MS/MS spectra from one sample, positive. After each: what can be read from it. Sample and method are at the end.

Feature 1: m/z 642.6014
102.0896 24 C5H12NO+
104.9565 9
121.0994 21 C9H13+
123.0784 33
252.2650 7
264.2685 41 C18H34N+
265.2562 14
270.2855 5
280.2610 15 C18H34NO+
282.2779 100 C18H36NO+
386.1958 18
403.1940 16
497.3685 9
588.5670 15 C39H74NO2+ (3 H2O lost)
606.5757 17 C39H76NO3+ (2 H2O lost)
Result: Ion formula probably C39H80NO5+. RT = 1393 s

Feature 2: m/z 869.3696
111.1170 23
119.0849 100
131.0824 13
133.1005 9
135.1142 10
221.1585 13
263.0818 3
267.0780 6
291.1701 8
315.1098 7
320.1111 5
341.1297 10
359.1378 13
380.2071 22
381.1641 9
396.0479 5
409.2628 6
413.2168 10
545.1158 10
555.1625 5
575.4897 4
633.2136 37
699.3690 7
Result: By mass alone: 133.1005 C10H13+, 119.0849 C9H11+, 111.1170 C8H15+. RT = 1446 s

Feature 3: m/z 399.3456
101.0584 100 C5H9O2+
111.0423 70 C6H7O2+
121.0727 4
123.0408 23
129.0672 14
131.0860 9 C10H11+
137.0581 15 C8H9O2+
147.0992 17
210.1208 9
211.1125 24
Result: Ion formula probably C24H47O4+. This spectrum alone may not be enough to confirm it. RT = 1439 s.
Ranked candidates for C24H46O4 [M+H]+: bis(7-methyloctyl) hexanedioate, CC(C)CCCCCCOC(=O)CCCCC(=O)OCCCCCCC(C)C, p=10%; something else, p=90%

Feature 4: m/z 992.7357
107.0845 53 C8H11+
109.1030 26
121.1012 100 C9H13+
123.0836 11
125.0960 31 C8H13O+
153.1297 20
167.1432 35 C11H19O+
203.1419 13 C14H19O+
231.1747 16 C16H23O+
238.9609 9
241.1419 20 C13H21O4+
249.2225 12 C17H29O+
277.2173 33 C18H29O2+
291.1943 10 C18H27O3+
379.1896 30 C24H27O4+
437.2246 9 C34H29+
443.0486 11
650.6005 19 C41H80NO4+
666.4631 27
713.4665 12
906.7819 12
907.7711 4
913.6240 13
Result: Ion formula probably C57H102NO12+. RT = 1415 s

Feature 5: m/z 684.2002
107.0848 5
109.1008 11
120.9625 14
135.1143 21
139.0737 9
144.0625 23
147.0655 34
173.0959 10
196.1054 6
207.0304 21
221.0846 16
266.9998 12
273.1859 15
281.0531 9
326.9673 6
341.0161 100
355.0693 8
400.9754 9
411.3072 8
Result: Reads as siloxane background ion. A better scan would help confirm this. RT = 1348 s

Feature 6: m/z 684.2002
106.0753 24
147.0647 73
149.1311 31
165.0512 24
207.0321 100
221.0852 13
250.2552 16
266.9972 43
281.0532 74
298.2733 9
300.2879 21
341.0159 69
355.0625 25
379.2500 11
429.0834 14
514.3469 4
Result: Reads as siloxane background ion. RT = 1379 s

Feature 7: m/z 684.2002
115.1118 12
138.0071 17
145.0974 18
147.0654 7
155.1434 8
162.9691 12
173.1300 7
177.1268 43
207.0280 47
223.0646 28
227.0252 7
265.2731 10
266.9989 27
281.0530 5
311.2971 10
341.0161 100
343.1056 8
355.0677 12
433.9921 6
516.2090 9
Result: Reads as siloxane background ion. A better scan would help confirm this. RT = 1401 s

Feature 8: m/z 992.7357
102.0929 27
109.0619 49
113.0947 93 C7H13O+
121.0994 23 C9H13+
123.0783 28
131.0900 27
135.1144 57
139.0770 13
141.1241 38
151.1093 48
161.1330 33 C12H17+
171.1049 27
177.1263 40 C12H17O+
177.1645 9 C13H21+
221.1515 42 C14H21O2+
259.2059 100 C18H27O+
267.2249 22
269.1307 26 C21H17+
273.2232 14
277.2123 94
351.2539 17
553.4200 22 C36H57O4+
614.3651 28
Result: Ion formula probably C57H102NO12+. RT = 1451 s

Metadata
Organism: Oldenlandia diffusa
Acquired on: 6545 Q-TOF LC/MS
Preparation in this study: 50% ethanol extract; LC-Q-TOF (Agilent 6545), positive ion mode, data-dependent acquisition.
Study design: Herbal medicine extract of Oldenlandia diffusa (BHSSC) was prepared with 50% ethanol and profiled by LC-Q-TOF in positive ion mode. Five replicate data-dependent acquisition runs are provided with no comparison groups.
Material: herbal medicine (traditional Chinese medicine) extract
Extract: 50% ethanol
Dataset: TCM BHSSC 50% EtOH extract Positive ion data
Tags: TCM, 50% EtOH extract
Repository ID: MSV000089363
